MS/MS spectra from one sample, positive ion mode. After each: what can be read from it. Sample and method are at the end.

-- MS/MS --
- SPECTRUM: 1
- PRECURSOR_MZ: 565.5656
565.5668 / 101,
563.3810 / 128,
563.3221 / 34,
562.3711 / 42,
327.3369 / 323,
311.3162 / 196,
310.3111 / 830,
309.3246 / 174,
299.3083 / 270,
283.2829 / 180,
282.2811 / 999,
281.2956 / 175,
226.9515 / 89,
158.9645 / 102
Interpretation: [M+H]+ of C36H72N2O2; probably N-[2-(hexadecanoylamino)ethyl]octadecanamide, CCCCCCCCCCCCCCCCCC(=O)NCCNC(=O)CCCCCCCCCCCCCCC or a near isomer. Eluted at 615 s.
Structure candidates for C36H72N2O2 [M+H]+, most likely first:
- N-[2-(hexadecanoylamino)ethyl]octadecanamide, CCCCCCCCCCCCCCCCCC(=O)NCCNC(=O)CCCCCCCCCCCCCCC: 0.73
- not listed: 0.27
Assigned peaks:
- m/z 281.2956 C18H37N2+
- m/z 282.2811 C18H36NO+
- m/z 299.3083 C18H39N2O+
- m/z 310.3111 C20H40NO+
- m/z 327.3369 C20H43N2O+
- m/z 565.5668 C36H73N2O2+ (precursor)

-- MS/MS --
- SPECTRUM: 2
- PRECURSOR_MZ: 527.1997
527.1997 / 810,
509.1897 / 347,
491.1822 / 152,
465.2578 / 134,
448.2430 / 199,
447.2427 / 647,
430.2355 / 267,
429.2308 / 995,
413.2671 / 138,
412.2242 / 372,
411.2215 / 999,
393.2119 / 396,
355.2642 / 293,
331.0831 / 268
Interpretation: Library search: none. Formula: undetermined. Precursor loses H2O to 509.1897, 2 H2O to 491.1822, SO3 to 447.2427. Eluted at 305 s.

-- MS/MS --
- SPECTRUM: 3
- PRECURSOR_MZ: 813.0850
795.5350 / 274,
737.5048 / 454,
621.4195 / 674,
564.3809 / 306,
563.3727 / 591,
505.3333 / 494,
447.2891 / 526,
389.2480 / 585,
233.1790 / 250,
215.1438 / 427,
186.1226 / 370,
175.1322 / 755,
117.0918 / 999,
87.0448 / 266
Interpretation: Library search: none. Formula: undetermined. Low-mass fragments fit 87.0448 C4H7O2+. Eluted at 599 s.

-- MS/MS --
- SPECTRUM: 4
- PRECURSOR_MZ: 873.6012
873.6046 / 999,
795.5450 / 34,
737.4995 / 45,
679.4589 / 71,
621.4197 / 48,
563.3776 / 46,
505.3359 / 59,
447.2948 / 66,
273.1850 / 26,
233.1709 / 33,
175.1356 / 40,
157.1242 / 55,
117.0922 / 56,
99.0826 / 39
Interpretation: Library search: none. Formula: undetermined. Low-mass fragments fit 157.1242 C9H17O2+, 117.0922 C6H13O2+. Eluted at 625 s.

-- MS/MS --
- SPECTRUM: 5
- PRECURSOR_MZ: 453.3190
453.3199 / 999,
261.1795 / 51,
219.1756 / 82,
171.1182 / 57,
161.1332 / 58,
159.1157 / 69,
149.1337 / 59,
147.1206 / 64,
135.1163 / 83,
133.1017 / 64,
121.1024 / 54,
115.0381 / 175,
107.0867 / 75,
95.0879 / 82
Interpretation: C24H46NaO6+; most likely C24H46O6 as [M+Na]+. No structure assigned. This scan alone may not settle the call. Eluted at 435 s.
Assigned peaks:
- m/z 107.0867 C8H11+
- m/z 115.0381 C3H8NaO3+
- m/z 121.1024 C9H13+
- m/z 133.1017 C10H13+
- m/z 149.1337 C11H17+
- m/z 161.1332 C12H17+
- m/z 171.1182 C13H15+
- m/z 219.1756 C15H23O+
- m/z 453.3199 C24H46NaO6+ (precursor)

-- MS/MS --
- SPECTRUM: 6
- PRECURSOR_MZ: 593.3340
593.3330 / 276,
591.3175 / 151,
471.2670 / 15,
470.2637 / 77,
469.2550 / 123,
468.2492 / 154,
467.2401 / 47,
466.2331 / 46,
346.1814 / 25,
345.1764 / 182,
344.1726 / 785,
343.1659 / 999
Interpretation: C33H45N4O6+; most likely C33H44N4O6 as [M+H]+. No structure assigned. Eluted at 275 s.
Structure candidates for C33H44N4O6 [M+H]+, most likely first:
- CCC1=C(C)C(=O)NC1CC1=NC(=Cc2[nH]c(CC3NC(=O)C(CC)C3C)c(C)c2CCC(=O)O)C(CCC(=O)O)=C1C (in silico): 0.12
- CCC=C(C)C(Cc1[nH]c(C=C2N=C(CC3NC(=O)C(C)=C3CC)C(C)=C2CCC(=O)O)c(CCC(=O)O)c1C)NC=O: 0.04
- not listed: 0.84
Assigned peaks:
- m/z 343.1659 C19H23N2O4+
- m/z 344.1726 C14H24N4O6+•
- m/z 468.2492 C26H34N3O5+
- m/z 593.3330 C33H45N4O6+ (precursor)

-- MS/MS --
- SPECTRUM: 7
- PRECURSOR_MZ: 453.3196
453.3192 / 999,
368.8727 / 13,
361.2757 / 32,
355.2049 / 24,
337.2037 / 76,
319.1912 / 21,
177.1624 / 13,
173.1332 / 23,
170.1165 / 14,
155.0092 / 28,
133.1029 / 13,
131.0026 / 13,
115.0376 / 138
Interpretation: Tentative composition C24H46NaO6+. This scan alone may not settle the call. Eluted at 428 s.
Structure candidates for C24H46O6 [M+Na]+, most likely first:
- Sorbitan stearate, CCCCCCCCCCCCCCCCCC(=O)OCC(O)C1OCC(O)C1O: 0.35
- not listed: 0.65
Assigned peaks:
- m/z 115.0376 C3H8NaO3+
- m/z 133.1029 C10H13+
- m/z 173.1332 C13H17+
- m/z 453.3192 C24H46NaO6+ (precursor)

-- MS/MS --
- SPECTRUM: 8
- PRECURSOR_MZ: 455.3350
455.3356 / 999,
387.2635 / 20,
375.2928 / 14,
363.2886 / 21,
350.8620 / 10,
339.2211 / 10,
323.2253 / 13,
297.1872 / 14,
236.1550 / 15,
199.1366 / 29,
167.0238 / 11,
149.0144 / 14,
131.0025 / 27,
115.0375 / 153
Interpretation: C24H48NaO6+; most likely C24H48O6 as [M+Na]+. No structure assigned. This scan alone may not settle the call. Eluted at 453 s.
Assigned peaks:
- m/z 115.0375 C3H8NaO3+
- m/z 363.2886 C21H40NaO3+ (C3H8O3 lost)
- m/z 455.3356 C24H48NaO6+ (precursor)

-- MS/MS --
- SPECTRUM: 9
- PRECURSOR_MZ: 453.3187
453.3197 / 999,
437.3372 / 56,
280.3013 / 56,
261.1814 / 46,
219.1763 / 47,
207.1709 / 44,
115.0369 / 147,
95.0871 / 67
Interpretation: C24H46NaO6+; most likely C24H46O6 as [M+Na]+. No structure assigned. This scan alone may not settle the call. Eluted at 437 s.
Assigned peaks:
- m/z 95.0871 C7H11+
- m/z 115.0369 C3H8NaO3+
- m/z 219.1763 C15H23O+
- m/z 453.3197 C24H46NaO6+ (precursor)

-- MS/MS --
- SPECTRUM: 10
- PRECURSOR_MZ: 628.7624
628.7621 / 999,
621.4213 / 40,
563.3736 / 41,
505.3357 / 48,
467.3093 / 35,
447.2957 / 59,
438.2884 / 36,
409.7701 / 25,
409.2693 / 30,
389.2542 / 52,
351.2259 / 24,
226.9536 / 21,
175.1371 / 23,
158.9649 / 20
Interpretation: Reads as inorganic or metal-containing ion. This scan alone may not settle the call. Eluted at 656 s.

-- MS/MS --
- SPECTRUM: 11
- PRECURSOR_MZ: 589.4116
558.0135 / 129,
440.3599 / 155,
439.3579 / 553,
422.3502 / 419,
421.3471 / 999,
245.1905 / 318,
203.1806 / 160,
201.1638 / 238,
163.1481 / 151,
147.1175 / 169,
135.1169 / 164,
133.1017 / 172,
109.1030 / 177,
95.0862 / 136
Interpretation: C35H57O7+; most likely C35H56O7 as [M+H]+. No structure assigned. Eluted at 350 s.
Assigned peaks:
- m/z 95.0862 C7H11+
- m/z 133.1017 C10H13+
- m/z 135.1169 C10H15+
- m/z 147.1175 C11H15+
- m/z 163.1481 C12H19+
- m/z 201.1638 C15H21+
- m/z 203.1806 C15H23+
- m/z 245.1905 C17H25O+
- m/z 421.3471 C30H45O+
- m/z 439.3579 C30H47O2+

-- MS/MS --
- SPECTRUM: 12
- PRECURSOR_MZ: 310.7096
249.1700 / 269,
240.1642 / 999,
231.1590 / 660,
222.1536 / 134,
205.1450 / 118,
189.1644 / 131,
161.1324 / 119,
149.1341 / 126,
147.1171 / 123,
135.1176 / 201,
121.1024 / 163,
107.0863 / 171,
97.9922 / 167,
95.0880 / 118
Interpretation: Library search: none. Formula: undetermined. Low-mass fragments fit 107.0863 C8H11+. Eluted at 456 s.

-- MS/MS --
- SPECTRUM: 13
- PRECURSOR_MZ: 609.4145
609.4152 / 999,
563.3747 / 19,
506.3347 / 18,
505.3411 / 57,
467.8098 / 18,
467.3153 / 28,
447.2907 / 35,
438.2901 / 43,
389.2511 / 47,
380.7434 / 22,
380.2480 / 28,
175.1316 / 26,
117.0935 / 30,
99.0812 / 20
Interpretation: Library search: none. Formula: undetermined. Precursor loses C2H6O to 563.3747. Eluted at 640 s.

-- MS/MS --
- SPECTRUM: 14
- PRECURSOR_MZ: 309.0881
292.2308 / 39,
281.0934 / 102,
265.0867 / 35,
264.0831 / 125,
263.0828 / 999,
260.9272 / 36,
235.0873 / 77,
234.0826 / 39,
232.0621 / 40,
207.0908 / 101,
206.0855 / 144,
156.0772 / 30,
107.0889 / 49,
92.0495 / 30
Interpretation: [M+H]+ of C17H12N2O4, probably Flazin, O=C(O)c1cc2c([nH]c3ccccc32)c(-c2ccc(CO)o2)n1. Eluted at 275 s.
Structure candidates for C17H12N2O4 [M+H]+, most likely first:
- Flazin, O=C(O)c1cc2c([nH]c3ccccc32)c(-c2ccc(CO)o2)n1: 0.80
- not listed: 0.20
Assigned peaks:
- m/z 206.0855 C14H10N2+•
- m/z 235.0873 C15H11N2O+ (C2H2O3 lost)
- m/z 263.0828 C16H11N2O2+ (CH2O2 lost)
- m/z 281.0934 C16H13N2O3+ (CO lost)

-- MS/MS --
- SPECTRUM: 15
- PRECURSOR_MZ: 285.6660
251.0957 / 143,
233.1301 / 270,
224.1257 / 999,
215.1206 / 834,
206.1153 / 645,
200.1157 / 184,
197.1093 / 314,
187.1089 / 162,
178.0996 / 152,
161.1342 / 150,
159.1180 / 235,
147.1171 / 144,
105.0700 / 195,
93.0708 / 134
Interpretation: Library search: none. Formula: undetermined. Eluted at 314 s.

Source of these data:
Source: Mus musculus
MS platform: maXis
Preparation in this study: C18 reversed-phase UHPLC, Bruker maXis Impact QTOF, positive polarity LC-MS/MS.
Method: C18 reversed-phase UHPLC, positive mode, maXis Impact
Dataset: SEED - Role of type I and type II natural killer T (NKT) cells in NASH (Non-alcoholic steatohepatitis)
